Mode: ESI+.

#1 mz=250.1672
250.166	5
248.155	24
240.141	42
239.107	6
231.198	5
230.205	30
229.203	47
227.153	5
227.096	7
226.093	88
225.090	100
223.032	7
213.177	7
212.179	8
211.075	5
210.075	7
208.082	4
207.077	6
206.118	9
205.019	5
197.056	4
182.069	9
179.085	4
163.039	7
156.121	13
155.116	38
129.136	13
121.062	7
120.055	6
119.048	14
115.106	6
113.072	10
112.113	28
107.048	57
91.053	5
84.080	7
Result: Low-mass fragments fit 113.072 C5H9N2O+, 84.080 C5H10N+. No formula scored well. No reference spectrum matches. Observed at 2.4 min.

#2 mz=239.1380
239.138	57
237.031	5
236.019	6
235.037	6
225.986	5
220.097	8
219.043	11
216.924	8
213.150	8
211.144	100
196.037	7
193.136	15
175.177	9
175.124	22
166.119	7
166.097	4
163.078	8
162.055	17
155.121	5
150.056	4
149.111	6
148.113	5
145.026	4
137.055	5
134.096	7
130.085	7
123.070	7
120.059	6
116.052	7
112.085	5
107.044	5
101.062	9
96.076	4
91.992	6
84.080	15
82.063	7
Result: Ion formula probably C12H19N2O3+. Class: Carboxylic acids and derivatives. This scan alone may not settle the call. (p = 0.77). Observed at 1.6 min.
Peaks: 239.138 = C12H19N2O3+ (precursor); 211.144 = C11H19N2O2+; 162.055 = C9H8NO2+; 148.113 = C10H14N+; 134.096 = C9H12N+; 130.085 = C6H12NO2+; 107.044 = C2H7N2O3+; 84.080 = C5H10N+
Structure candidates for C12H18N2O3 [M+H]+, most likely first: 0.14 2-amino-6-(2-formyl-5-methylpyrrol-1-yl)hexanoic acid, Cc1ccc(C=O)n1CCCCC(N)C(=O)O (in silico); 0.86 not listed

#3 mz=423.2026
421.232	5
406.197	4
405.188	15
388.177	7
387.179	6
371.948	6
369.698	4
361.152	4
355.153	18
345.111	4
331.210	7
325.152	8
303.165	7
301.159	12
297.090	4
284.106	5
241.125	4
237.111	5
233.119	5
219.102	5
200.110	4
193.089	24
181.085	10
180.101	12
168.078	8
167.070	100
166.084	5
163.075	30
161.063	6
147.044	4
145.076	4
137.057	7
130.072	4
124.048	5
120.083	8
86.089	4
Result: Ion formula probably C22H31O8+. This scan alone may not settle the call. (p = 0.74). Observed at 3.0 min.
Peaks: 405.188 = C22H29O7+; 387.179 = C22H27O6+; 355.153 = C21H23O5+; 237.111 = C13H17O4+; 219.102 = C13H15O3+; 181.085 = C10H13O3+; 167.070 = C9H11O3+; 163.075 = C10H11O2+; 147.044 = C9H7O2+
Structure candidates for C22H30O8 [M+H]+, most likely first: 0.24 5,5'-Dimethoxysecoisolariciresinol, COc1cc(CC(CO)C(CO)Cc2cc(OC)c(O)c(OC)c2)cc(OC)c1O; 0.76 not listed

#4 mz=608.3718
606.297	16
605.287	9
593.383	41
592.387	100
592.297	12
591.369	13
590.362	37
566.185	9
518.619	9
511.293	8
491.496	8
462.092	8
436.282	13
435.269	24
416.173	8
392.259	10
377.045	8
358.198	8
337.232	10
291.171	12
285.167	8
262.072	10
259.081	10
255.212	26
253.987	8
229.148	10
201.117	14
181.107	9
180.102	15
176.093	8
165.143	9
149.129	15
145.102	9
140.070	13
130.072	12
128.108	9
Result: Losses from the precursor: H2O to 590.362. Low-mass fragments fit 128.108 C7H14NO+. No formula scored well. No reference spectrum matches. Observed at 2.8 min.

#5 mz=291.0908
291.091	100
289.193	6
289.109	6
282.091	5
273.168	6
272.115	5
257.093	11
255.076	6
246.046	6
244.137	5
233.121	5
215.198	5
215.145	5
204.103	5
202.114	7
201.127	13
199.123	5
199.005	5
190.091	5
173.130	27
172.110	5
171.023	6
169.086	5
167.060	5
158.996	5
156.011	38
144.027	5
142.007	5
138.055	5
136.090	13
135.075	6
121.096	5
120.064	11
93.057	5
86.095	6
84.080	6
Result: Low-mass fragments fit 84.080 C5H10N+. No formula scored well. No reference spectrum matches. Observed at 0.7 min.

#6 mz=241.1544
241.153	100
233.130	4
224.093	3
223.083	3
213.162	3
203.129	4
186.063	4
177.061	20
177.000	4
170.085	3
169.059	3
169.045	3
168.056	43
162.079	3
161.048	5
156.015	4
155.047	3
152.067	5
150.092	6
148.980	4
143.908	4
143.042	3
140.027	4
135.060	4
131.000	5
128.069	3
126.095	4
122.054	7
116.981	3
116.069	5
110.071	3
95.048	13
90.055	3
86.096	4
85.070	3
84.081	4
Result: Ion formula probably C12H21N2O3+. This spectrum alone may not be enough to confirm it. Observed at 0.5 min.

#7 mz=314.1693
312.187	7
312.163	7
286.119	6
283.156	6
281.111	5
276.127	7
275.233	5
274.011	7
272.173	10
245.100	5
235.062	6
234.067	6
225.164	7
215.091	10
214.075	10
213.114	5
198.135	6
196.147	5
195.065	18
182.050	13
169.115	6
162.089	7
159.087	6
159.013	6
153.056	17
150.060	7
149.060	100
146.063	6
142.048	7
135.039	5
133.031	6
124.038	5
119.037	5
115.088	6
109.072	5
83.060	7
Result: Low-mass fragments fit 115.088 C5H11N2O+, 83.060 C4H7N2+. No formula scored well. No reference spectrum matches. Observed at 0.8 min.

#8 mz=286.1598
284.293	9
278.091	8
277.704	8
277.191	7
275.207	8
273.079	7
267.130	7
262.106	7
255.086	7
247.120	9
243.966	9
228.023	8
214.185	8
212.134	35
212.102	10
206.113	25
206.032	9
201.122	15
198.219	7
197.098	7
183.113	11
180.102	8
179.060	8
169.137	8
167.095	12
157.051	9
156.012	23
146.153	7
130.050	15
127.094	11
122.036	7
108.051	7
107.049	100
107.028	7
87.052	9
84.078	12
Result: Low-mass fragments fit 146.153 C8H20NO+. No formula scored well. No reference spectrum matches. Observed at 2.8 min.

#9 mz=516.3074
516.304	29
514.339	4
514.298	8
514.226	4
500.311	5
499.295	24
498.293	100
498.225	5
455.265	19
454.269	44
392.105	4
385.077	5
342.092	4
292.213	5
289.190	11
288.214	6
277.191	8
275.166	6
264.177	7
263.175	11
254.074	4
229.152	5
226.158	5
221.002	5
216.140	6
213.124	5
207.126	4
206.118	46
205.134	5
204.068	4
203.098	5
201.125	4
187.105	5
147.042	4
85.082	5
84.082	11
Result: C28H42N3O6+; most likely C28H41N3O6 as [M+H]+. No structure assigned. (p = 0.78). Observed at 2.6 min.
Peaks: 516.304 = C28H42N3O6+ (precursor); 498.293 = C28H40N3O5+; 455.265 = C27H37NO5+•; 454.269 = C26H36N3O4+; 292.213 = C14H30NO5+; 289.190 = C17H25N2O2+; 277.191 = C16H25N2O2+; 263.175 = C15H23N2O2+; 226.158 = C16H20N+; 213.124 = C10H17N2O3+; 206.118 = C12H16NO2+; 205.134 = C12H17N2O+

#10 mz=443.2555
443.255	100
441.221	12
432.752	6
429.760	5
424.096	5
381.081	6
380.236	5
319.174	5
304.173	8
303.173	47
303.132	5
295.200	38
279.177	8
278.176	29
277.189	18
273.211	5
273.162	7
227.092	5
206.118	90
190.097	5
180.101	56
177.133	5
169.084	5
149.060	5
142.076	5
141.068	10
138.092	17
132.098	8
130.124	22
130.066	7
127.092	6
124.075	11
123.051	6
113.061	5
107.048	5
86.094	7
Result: Low-mass fragments fit 138.092 C8H12NO+, 130.124 C7H16NO+, 130.066 C9H8N+. No formula scored well. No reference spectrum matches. Observed at 3.1 min.

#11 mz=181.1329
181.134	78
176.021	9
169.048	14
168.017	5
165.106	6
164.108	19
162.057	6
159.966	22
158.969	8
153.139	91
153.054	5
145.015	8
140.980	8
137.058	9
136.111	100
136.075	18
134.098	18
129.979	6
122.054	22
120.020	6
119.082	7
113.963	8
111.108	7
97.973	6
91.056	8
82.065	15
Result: C10H17N2O+; most likely C10H16N2O as [M+H]+. No structure assigned. (p = 0.76). Observed at 1.1 min.
Peaks: 181.134 = C10H17N2O+ (precursor); 164.108 = C10H14NO+; 153.139 = C9H17N2+; 136.111 = C9H14N+; 136.075 = C8H10NO+; 82.065 = C5H8N+

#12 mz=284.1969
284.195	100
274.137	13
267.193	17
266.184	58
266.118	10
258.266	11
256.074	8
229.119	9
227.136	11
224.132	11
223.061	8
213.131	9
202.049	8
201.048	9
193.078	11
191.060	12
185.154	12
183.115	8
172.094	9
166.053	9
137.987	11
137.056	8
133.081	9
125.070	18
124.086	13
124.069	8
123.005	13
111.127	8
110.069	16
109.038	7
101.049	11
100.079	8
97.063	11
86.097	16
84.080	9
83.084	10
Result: Ion formula probably C14H26N3O3+. This scan alone may not settle the call. Observed at 0.9 min.

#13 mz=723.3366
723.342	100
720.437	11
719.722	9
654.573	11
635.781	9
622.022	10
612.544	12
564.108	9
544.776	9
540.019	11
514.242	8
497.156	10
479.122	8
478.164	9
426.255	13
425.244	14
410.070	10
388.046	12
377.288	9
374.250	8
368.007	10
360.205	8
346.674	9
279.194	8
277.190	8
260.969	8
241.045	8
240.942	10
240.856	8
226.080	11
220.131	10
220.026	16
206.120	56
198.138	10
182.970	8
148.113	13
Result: Low-mass fragments fit 148.113 C10H14N+. No formula scored well. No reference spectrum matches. Observed at 3.0 min.

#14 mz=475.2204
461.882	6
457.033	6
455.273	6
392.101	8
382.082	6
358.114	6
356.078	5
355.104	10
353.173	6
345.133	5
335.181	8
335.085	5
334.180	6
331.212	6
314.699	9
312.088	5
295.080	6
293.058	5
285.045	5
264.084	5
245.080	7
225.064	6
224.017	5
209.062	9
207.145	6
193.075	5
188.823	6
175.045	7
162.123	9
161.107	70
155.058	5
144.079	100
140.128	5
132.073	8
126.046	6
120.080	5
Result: Low-mass fragments fit 162.123 C6H16N3O2+, 161.107 C10H13N2+. No formula scored well. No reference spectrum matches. Observed at 1.2 min.

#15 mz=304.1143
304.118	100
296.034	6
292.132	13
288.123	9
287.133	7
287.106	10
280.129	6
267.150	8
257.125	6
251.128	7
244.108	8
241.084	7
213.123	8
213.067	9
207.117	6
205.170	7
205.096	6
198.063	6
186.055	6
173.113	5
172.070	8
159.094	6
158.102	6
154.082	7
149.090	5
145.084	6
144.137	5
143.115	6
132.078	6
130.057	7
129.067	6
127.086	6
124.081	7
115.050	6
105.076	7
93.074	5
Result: Composition C14H19NNaO5+; not identified further. This ion alone may not settle the call. Observed at 2.2 min.

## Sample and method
Organism or sample type: Homo sapiens
Acquired on: impact
This injection: clinical group: healthy; extract: ethanol-water (9:1); time: day 2; material: feces; method: C18 reverse phase, ESI positive, Maxis Impact HD
Dataset: Malawi Legume Study
